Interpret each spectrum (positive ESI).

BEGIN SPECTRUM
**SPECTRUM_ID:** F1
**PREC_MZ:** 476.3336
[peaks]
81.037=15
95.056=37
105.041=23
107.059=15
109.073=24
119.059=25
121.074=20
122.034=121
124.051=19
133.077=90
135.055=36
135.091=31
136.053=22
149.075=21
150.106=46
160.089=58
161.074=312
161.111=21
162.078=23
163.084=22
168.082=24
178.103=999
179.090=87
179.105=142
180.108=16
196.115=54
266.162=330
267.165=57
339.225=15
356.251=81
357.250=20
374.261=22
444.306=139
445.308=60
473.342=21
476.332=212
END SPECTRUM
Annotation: Neutral losses: CH4O to 444.306. Small ions: 133.077 C8H9N2+. No confident formula. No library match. RT 3.5 min.

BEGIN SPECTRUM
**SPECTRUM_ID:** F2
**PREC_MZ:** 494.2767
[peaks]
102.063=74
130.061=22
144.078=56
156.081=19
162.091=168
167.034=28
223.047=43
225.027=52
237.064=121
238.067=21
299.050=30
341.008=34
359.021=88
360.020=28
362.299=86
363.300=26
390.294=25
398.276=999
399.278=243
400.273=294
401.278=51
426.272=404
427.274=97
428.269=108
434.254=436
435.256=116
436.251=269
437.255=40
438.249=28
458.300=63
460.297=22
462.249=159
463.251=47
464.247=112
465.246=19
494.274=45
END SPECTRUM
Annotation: Neutral losses: CH4O to 462.249, C2H4O2 to 434.254. No confident formula. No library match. RT 5.3 min.

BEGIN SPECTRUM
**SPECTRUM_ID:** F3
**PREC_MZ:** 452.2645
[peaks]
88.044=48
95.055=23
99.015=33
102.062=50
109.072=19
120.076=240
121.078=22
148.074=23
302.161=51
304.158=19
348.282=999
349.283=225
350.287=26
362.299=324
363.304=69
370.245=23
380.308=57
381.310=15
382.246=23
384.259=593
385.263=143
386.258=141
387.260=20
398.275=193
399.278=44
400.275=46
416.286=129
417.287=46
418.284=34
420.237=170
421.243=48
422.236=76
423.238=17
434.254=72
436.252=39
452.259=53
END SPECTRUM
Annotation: Neutral losses: CH4O to 420.237, HCl to 416.286. No confident formula. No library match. RT 3.8 min.

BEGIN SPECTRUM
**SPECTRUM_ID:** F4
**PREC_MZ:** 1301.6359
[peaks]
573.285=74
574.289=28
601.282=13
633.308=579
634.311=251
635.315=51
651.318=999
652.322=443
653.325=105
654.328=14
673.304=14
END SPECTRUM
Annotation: Ion formula probably C76H85N8O12+. Another ion of the same compound would help confirm this. Some main peaks are unassigned, so the spectrum may be mixed. RT 5.9 min.

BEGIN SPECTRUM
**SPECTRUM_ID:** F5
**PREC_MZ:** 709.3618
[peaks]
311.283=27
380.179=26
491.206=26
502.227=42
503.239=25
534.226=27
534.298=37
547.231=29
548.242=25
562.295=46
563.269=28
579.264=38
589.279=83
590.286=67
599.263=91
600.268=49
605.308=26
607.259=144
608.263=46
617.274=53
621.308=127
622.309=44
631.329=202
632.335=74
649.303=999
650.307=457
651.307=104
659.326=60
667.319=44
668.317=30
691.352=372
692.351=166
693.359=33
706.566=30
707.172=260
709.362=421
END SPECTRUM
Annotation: Ion formula probably C41H49N4O7+. Confidence 0.63. RT 6.2 min.
Assigned peaks: 709.362 precursor; 649.303 C38H41N4O6+ loss of C3H8O; 631.329 C39H43N4O4+ loss of C2H6O3; 621.308 C37H41N4O5+ loss of C4H8O2; 607.259 C37H37NO7+•; 590.286 C33H40N3O7+; 589.279 C36H37N4O4+; 562.295 C37H40NO4+

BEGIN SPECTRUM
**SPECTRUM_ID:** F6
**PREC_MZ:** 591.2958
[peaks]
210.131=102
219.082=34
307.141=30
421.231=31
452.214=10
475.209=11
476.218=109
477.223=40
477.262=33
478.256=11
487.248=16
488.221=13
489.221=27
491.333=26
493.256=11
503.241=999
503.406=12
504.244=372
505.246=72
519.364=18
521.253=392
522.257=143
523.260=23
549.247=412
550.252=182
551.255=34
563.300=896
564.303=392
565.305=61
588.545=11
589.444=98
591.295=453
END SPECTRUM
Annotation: Neutral losses: CO to 563.300, C3H6 to 549.247. No confident formula. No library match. RT 6.3 min.

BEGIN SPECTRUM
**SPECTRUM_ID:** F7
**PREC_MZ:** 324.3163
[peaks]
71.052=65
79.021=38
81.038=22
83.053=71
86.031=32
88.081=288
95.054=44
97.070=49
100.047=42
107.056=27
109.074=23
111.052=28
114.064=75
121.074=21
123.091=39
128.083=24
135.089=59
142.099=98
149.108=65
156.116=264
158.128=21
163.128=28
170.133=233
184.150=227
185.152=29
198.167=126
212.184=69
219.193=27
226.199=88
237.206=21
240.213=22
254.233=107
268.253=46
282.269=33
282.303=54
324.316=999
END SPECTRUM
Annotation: Neutral losses: C3H6 to 282.269, C4H8 to 268.253. No confident formula. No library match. RT 5.1 min.

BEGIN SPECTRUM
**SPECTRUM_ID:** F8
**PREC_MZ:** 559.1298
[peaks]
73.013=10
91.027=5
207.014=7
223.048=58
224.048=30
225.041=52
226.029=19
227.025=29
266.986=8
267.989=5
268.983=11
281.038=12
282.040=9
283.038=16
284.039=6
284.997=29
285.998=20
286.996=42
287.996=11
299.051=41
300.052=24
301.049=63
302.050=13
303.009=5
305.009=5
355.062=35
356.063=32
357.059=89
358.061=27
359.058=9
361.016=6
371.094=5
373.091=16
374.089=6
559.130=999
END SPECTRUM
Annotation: Ion formula probably C26H25ClN6NaO3S+. This scan alone may not settle the call. Confidence 0.74. RT 5.0 min.
Chance of each structure for C26H25ClN6O3S [M+Na]+: N#CCCN(C1CCCC1)S(=O)(=O)c1ccc(Nc2ncc3c(n2)-c2ccc(Cl)cc2NC(=O)C3)cc1, p=8%; [C-]#[N+]CCN(C1CCCC1)S(=O)(=O)c1ccc(Nc2ncc3c(n2)-c2ccc(Cl)cc2NC(=O)C3)cc1, p=3%; something else, p=89%
Assigned peaks: 559.130 precursor; 374.089 C22H13N3NaO2+; 305.009 C15H7ClN2NaO2+; 285.998 C9H4ClN6NaO2+•; 91.027 C3H4N2Na+

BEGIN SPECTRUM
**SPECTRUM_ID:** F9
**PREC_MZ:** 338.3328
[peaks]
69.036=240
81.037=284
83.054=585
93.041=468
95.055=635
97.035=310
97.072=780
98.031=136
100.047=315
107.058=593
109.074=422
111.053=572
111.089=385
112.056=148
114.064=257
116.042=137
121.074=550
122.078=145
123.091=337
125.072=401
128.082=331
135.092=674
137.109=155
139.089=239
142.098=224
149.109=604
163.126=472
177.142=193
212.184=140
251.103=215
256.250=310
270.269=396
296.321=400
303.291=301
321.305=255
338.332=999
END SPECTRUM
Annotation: Neutral losses: NH3 to 321.305, C2H2O to 296.321, C5H8 to 270.269. Small ions: 135.092 C8H11N2+, 128.082 C5H10N3O+. No confident formula. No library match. RT 6.0 min.

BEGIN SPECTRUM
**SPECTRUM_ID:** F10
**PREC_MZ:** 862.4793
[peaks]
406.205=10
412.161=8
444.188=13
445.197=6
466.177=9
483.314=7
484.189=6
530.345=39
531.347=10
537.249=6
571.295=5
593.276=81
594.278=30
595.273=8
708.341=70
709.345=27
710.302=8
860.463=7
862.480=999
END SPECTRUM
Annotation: Ion formula probably C45H69N5NaO8S+. This scan alone may not settle the call. Confidence 0.55. RT 3.6 min.
Assigned peaks: 862.480 precursor; 593.276 C30H42N4NaO5S+

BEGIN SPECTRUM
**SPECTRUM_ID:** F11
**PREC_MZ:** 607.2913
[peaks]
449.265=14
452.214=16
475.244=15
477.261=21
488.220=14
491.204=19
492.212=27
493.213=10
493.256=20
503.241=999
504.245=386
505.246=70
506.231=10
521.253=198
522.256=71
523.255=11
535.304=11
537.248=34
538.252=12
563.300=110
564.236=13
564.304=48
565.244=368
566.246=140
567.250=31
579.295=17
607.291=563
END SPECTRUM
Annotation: Neutral losses: C3H6 to 565.244, CO2 to 563.300. No confident formula. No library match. RT 6.3 min.

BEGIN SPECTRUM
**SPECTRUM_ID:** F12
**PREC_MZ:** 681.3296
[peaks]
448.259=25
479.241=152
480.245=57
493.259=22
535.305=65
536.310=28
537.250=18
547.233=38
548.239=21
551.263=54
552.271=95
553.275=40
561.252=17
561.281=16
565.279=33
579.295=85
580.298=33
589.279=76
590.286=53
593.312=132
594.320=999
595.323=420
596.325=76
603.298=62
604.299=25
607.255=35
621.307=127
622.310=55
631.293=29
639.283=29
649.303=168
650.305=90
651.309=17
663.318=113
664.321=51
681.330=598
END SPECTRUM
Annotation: Neutral losses: H2O to 663.318, CH4O to 649.303, C2H4O2 to 621.307. No confident formula. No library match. RT 6.0 min.

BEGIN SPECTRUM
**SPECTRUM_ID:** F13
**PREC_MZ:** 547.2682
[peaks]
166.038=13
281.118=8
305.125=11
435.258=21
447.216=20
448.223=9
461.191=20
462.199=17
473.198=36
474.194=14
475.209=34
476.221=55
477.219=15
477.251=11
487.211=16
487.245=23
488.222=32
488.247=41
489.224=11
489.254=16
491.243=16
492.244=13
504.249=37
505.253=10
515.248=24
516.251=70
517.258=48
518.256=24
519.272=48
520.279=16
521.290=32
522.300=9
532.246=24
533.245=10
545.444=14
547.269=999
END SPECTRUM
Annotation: Ion formula probably C31H40NaO7+. This scan alone may not settle the call. RT 5.8 min.

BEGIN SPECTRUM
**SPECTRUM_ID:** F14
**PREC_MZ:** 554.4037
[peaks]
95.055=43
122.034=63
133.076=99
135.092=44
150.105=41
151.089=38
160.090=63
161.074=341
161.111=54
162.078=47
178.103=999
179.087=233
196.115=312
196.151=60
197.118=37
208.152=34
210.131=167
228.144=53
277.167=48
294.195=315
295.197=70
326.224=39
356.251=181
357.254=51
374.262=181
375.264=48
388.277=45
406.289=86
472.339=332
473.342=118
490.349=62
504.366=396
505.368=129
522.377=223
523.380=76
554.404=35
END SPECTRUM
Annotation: Neutral losses: CH4O to 522.377. Small ions: 133.076 C8H9N2+. No confident formula. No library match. RT 3.6 min.

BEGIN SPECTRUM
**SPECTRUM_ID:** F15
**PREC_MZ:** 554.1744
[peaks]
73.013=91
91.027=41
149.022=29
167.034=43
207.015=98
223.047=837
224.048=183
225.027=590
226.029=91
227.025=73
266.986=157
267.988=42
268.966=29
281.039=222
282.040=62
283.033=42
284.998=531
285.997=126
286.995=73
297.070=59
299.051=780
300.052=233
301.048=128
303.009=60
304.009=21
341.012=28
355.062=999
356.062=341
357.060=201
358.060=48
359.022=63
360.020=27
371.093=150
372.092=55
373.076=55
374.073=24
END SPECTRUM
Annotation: Ion formula probably C26H29ClN7O3S+. Another ion of the same compound would help confirm this. Confidence 0.58. RT 5.1 min.
Assigned peaks: 357.060 C19H16ClNO2S+•; 301.048 C14H10ClN4O2+; 299.051 C14H16ClO3S+

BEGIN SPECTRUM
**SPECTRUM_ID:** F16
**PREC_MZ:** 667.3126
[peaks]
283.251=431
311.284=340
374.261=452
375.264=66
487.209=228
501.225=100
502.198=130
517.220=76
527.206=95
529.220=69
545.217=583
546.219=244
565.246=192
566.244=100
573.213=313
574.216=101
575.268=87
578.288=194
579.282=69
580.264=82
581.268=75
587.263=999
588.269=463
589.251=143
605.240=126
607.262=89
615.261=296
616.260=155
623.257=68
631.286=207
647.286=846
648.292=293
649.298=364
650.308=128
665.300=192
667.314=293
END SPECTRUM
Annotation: Ion formula probably C38H43N4O7+. This scan alone may not settle the call. Confidence 0.82. RT 5.5 min.
Assigned peaks: 667.314 precursor; 650.308 C38H42N4O6+•; 615.261 C37H35N4O5+ loss of CH8O2; 605.240 C35H33N4O6+ loss of C3H10O; 579.282 C31H39N4O7+ loss of C7H4; 573.213 C36H31NO6+•; 566.244 C37H32N3O3+; 565.246 C33H33N4O5+; 545.217 C30H31N3O7+•; 527.206 C32H31O7+; 502.198 C28H28N3O6+; 487.209 C28H29N3O5+•; 374.261 C27H34O+•

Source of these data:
Organism: Moorena bouillonii
MS platform: impact HD
Material: cyanobacterial biomass
Setting: Guam
Latitude and longitude as deposited: 13.44 N, 144.64 E
Shrimp association: shrimp
Extract: dichloromethane-methanol (2:1)
Study: Moorena bouillonii extracts
